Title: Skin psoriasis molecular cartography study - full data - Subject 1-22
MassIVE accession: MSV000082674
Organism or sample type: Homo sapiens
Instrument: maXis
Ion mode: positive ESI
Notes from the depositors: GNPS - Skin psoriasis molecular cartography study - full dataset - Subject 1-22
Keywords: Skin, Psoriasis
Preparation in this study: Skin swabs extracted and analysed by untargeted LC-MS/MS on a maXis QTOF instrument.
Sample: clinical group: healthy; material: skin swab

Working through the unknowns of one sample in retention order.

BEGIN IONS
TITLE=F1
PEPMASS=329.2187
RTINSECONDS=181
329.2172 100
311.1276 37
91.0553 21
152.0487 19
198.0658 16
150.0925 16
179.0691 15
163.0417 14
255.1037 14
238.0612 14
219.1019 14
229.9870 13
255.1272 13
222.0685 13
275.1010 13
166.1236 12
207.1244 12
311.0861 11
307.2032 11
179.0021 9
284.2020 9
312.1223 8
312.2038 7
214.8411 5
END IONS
Composition C15H29N4O4+; not identified further. This scan alone may not settle the call.

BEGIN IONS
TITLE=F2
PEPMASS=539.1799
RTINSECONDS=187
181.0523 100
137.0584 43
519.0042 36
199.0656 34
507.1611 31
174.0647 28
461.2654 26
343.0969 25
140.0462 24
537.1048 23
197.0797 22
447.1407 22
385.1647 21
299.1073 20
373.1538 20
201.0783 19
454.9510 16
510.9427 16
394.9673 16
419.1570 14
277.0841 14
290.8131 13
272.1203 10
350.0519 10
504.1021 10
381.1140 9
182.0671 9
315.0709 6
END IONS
Best ion formula, uncertain: C25H31O13+. This scan alone may not settle the call. Some main peaks are unassigned, so the spectrum may be mixed.

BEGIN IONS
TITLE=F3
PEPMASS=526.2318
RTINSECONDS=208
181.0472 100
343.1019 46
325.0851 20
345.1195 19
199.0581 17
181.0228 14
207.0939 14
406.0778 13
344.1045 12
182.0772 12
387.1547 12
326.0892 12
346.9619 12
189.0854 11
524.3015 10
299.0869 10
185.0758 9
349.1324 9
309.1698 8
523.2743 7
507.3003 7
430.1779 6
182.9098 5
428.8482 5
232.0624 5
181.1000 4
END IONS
Best ion formula, uncertain: C25H36NO11+. This scan alone may not settle the call. Some main peaks are unassigned, so the spectrum may be mixed.

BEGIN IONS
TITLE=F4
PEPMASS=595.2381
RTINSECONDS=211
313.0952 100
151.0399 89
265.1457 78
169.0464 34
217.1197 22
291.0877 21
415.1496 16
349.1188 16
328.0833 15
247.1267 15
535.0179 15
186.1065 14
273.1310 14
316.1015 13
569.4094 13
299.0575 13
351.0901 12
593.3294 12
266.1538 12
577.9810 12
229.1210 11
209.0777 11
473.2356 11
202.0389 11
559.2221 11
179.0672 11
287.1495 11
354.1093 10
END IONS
Best ion formula, uncertain: C29H39O13+.

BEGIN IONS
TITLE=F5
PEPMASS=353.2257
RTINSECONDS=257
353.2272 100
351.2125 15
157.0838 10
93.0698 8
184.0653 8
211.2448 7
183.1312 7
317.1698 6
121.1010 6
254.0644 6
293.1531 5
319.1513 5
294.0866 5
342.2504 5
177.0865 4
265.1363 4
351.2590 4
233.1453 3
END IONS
By mass alone: 121.1010 C9H13+, 93.0698 C7H9+.

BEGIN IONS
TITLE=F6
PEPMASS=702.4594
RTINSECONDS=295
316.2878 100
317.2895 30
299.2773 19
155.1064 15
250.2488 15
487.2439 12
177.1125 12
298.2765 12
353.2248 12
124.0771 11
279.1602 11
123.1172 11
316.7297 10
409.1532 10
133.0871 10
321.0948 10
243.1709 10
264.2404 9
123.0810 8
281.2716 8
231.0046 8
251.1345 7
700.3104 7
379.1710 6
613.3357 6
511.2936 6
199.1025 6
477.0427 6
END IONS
By mass alone: 123.1172 C9H15+, 123.0810 C8H11O+.

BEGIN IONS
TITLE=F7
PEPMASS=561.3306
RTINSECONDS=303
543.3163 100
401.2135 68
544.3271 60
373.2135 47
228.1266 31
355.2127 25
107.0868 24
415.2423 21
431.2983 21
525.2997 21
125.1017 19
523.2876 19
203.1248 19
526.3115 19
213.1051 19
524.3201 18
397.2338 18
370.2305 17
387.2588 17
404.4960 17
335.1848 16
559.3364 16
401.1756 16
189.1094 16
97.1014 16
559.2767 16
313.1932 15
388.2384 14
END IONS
Best ion formula, uncertain: C28H49O11+. This scan alone may not settle the call.

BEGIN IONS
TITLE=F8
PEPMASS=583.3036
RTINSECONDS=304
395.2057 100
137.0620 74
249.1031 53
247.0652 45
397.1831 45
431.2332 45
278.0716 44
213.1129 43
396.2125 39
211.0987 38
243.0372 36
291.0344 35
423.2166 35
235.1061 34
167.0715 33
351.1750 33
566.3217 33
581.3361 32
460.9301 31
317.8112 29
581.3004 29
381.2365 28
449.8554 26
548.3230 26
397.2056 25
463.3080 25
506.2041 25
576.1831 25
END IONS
Best ion formula, uncertain: C28H48NaO11+. Another ion of the same compound would help confirm this.

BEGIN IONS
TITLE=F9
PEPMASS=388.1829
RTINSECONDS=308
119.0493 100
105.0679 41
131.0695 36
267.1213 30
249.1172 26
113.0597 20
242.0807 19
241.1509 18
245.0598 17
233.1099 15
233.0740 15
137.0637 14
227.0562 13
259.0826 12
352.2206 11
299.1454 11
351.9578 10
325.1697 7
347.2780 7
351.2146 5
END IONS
Best ion formula, uncertain: C22H27O6+. The selected precursor is its M+1 isotope peak.

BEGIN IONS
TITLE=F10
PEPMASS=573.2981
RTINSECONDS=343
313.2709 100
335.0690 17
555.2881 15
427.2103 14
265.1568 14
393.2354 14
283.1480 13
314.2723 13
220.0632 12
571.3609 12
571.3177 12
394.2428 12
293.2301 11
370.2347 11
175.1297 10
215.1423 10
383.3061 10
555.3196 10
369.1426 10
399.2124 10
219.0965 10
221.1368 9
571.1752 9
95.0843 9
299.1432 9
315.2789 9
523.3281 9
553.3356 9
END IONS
Best ion formula, uncertain: C25H50O12P+. This scan alone may not settle the call.

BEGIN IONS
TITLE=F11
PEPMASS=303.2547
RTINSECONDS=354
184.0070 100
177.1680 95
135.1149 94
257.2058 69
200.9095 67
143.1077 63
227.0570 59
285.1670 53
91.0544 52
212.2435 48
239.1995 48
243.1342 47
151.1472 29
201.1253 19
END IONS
Best ion formula, uncertain: C17H35O4+. This scan alone may not settle the call. Some main peaks are unassigned, so the spectrum may be mixed.

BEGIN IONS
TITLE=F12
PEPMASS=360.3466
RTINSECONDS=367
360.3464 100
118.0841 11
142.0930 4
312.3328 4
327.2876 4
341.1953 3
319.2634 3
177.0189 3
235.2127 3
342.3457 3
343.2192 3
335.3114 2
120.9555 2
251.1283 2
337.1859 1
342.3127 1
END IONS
Best ion formula, uncertain: C21H46NO3+. This scan alone may not settle the call.

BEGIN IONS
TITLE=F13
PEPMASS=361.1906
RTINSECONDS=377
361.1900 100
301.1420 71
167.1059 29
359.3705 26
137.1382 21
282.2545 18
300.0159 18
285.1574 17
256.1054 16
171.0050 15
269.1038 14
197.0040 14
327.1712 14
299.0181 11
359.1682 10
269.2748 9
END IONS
Best ion formula, uncertain: C21H26N2NaO2+. Another ion of the same compound would help confirm this.

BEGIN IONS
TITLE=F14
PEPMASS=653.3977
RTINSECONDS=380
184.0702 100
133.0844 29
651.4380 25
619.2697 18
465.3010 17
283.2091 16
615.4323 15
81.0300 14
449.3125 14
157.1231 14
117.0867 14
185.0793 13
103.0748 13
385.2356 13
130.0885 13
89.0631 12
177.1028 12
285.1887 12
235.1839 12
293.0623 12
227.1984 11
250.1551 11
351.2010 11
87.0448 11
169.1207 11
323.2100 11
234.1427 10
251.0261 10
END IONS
By mass alone: 157.1231 C9H17O2+, 87.0448 C4H7O2+.

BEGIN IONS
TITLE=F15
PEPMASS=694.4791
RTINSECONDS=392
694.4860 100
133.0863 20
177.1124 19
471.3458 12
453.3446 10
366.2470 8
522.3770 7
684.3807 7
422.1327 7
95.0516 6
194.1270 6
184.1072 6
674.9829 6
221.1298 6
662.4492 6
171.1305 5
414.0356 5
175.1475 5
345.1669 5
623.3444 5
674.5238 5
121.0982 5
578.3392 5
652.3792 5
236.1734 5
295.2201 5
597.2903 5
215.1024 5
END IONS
Precursor loses CH4O to 662.4492.
